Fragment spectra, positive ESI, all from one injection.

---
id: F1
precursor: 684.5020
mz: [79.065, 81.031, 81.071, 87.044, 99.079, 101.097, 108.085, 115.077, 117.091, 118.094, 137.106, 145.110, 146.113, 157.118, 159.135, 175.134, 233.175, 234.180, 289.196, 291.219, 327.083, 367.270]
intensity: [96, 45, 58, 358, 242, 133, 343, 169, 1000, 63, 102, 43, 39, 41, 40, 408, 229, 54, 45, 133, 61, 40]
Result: Low-mass fragments fit 117.091 C6H13O2+, 101.097 C6H13O+, 87.044 C4H7O2+. Retention time: 547 s.

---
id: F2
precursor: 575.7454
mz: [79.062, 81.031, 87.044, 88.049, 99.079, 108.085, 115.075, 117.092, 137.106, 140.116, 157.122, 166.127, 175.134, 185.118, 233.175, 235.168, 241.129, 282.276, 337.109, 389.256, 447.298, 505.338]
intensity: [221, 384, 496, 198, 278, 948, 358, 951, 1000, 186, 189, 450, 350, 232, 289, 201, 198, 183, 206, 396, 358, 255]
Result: Low-mass fragments fit 157.122 C9H17O2+, 117.092 C6H13O2+, 87.044 C4H7O2+. Retention time: 549 s.

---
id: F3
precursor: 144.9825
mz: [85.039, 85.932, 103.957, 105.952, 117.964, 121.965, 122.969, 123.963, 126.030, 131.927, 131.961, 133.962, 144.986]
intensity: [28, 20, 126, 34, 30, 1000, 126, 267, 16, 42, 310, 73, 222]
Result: Reads as inorganic or metal-containing ion. Retention time: 551 s.

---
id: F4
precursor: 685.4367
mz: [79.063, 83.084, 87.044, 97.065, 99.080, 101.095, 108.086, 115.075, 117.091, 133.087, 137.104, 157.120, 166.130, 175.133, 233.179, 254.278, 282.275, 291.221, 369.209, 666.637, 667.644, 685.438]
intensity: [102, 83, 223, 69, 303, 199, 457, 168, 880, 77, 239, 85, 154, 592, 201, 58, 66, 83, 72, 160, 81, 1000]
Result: The ion is C42H63NaO4P+. This ion alone may not settle the call. Retention time: 539 s.

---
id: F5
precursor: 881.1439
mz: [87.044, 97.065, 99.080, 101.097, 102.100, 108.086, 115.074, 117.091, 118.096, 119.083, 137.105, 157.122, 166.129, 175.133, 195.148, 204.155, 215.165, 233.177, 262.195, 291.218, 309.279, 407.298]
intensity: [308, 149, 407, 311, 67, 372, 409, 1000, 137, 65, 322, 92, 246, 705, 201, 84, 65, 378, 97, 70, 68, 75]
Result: Low-mass fragments fit 157.122 C9H17O2+, 117.091 C6H13O2+, 99.080 C6H11O+, 97.065 C6H9O+, 87.044 C4H7O2+. Retention time: 557 s.

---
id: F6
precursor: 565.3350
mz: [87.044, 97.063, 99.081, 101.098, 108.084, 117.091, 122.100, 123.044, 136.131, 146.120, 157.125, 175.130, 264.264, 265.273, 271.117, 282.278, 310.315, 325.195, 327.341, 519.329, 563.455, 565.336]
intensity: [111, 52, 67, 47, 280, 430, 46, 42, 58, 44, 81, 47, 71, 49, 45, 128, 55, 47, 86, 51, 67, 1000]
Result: Precursor loses CH2O2 to 519.329. Low-mass fragments fit 123.044 C7H7O2+, 117.091 C6H13O2+, 99.081 C6H11O+, 87.044 C4H7O2+. Retention time: 549 s.

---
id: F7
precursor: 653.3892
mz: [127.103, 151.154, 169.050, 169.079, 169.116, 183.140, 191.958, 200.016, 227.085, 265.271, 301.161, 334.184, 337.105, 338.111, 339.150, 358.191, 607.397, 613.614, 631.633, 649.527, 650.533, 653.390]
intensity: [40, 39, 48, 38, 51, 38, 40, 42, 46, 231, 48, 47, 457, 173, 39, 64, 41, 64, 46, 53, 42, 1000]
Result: Ion formula probably C35H57O11+. This scan alone may not settle the call. Retention time: 562 s.

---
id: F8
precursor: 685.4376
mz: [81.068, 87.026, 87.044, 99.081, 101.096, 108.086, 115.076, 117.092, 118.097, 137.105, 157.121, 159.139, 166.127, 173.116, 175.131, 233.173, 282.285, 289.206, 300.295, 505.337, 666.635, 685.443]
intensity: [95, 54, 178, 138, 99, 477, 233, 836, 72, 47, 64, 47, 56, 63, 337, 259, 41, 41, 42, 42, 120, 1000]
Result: Low-mass fragments fit 115.076 C6H11O2+, 101.096 C6H13O+, 99.081 C6H11O+, 87.044 C4H7O2+. Retention time: 540 s.

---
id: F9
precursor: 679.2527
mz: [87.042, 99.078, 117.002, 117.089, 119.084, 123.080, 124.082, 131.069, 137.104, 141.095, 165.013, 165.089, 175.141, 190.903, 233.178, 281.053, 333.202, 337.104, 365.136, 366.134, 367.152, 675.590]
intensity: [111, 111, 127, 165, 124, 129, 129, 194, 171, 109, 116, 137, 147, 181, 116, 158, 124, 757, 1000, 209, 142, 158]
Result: Assigned ions: 367.152 C18H19N6O3+, 165.089 C6H9N6+. Ion formula probably C36H35N6O8+. Retention time: 561 s.

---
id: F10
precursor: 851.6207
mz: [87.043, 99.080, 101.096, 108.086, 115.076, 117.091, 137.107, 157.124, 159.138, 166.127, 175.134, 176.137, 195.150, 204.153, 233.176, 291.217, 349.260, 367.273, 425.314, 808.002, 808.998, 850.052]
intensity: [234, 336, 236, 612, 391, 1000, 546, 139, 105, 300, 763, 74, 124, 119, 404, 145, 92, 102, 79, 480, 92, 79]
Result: Low-mass fragments fit 159.138 C9H19O2+, 137.107 C8H13N2+, 117.091 C6H13O2+, 115.076 C6H11O2+, 101.096 C6H13O+, 99.080 C6H11O+. Retention time: 547 s.

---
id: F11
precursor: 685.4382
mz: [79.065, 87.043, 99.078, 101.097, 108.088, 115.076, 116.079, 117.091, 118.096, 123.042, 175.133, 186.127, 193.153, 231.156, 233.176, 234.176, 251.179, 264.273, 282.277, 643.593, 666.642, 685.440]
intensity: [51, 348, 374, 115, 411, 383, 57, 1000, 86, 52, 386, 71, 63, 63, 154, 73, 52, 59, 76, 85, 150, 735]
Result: Ion formula probably C42H63NaO4P+. This ion alone may not settle the call. Retention time: 538 s.

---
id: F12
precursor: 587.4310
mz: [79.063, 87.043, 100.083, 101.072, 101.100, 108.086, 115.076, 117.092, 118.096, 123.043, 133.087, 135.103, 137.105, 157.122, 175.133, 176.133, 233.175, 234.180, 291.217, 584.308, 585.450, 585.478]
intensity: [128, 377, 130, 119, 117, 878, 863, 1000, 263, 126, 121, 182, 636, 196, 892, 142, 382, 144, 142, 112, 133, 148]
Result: Ion formula probably C36H59O6+. This scan alone may not settle the call. Retention time: 559 s.

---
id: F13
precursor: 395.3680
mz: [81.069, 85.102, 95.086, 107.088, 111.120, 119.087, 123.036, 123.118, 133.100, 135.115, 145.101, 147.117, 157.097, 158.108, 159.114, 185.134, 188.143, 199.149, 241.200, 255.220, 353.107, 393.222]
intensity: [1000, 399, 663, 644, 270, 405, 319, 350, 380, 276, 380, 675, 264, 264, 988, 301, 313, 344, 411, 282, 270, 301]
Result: Low-mass fragments fit 147.117 C11H15+, 145.101 C11H13+. Retention time: 548 s.

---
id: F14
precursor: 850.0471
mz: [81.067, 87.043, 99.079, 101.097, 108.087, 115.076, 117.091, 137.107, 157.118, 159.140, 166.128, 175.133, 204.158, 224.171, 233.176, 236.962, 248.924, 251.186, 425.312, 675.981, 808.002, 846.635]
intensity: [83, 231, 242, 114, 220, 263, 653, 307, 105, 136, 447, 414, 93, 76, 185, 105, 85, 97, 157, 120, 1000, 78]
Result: Low-mass fragments fit 137.107 C8H13N2+, 117.091 C6H13O2+, 115.076 C6H11O2+. Retention time: 550 s.

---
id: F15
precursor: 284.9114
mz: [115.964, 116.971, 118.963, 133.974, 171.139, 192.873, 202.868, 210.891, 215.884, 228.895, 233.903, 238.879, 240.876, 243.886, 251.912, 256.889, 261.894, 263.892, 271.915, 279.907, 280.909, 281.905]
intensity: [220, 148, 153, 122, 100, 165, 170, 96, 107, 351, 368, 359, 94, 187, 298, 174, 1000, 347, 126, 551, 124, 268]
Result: Reads as inorganic or metal-containing ion. Retention time: 551 s.

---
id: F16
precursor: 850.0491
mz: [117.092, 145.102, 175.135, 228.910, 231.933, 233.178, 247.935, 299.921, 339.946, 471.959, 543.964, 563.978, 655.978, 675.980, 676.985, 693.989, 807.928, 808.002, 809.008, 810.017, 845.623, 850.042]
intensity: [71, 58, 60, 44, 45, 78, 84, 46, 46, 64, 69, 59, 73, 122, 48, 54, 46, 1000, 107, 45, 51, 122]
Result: Precursor loses C3H6 to 808.002. Low-mass fragments fit 145.102 C11H13+. Retention time: 558 s.

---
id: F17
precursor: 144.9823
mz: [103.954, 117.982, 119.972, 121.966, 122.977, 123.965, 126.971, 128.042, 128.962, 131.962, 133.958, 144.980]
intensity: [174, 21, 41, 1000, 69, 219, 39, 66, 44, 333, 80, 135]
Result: Reads as inorganic or metal-containing ion. Retention time: 542 s.

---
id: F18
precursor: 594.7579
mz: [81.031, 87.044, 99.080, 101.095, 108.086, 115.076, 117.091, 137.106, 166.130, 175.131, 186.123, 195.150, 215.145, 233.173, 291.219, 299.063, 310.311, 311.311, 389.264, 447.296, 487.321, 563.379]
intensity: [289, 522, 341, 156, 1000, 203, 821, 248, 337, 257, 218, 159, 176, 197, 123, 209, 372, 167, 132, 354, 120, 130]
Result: Low-mass fragments fit 117.091 C6H13O2+, 115.076 C6H11O2+, 99.080 C6H11O+, 87.044 C4H7O2+. Retention time: 559 s.

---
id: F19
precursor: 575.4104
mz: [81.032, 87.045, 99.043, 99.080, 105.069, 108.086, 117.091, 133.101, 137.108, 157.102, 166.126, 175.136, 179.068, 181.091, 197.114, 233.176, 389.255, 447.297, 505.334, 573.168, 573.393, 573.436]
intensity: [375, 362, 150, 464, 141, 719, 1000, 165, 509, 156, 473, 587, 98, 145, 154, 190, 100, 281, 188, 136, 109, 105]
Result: Low-mass fragments fit 137.108 C8H13N2+, 133.101 C10H13+, 117.091 C6H13O2+. Retention time: 548 s.

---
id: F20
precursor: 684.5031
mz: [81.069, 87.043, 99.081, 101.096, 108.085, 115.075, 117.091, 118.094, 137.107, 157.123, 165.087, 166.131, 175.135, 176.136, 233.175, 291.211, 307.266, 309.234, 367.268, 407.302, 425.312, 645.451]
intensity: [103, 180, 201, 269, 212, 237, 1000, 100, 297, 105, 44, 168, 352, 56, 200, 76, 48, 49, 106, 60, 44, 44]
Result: Low-mass fragments fit 117.091 C6H13O2+, 99.081 C6H11O+. Retention time: 549 s.

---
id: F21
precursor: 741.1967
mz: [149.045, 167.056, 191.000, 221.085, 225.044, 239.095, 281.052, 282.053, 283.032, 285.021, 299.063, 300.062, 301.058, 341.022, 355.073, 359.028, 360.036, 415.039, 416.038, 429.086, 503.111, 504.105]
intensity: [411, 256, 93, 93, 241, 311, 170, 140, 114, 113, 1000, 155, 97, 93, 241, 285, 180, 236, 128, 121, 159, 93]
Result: Low-mass fragments fit 149.045 C5H9O5+. Retention time: 538 s.

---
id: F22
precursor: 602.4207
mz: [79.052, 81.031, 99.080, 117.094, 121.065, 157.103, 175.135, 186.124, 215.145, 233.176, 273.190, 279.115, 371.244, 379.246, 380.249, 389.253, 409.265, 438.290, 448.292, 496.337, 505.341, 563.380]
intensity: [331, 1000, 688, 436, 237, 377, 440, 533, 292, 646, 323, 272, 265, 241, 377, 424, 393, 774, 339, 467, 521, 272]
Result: Low-mass fragments fit 121.065 C8H9O+, 99.080 C6H11O+. Retention time: 560 s.

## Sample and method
Organism or sample type: Homo sapiens
Instrument: maXis
Preparation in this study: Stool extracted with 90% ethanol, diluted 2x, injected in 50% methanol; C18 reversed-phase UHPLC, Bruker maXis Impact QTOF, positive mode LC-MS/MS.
Sample metadata: extract: 90% ethanol; clinical group: rotavirus vaccine non-responder; material: stool; treatment: antibiotic use: Never; cesarean delivery: Yes
Data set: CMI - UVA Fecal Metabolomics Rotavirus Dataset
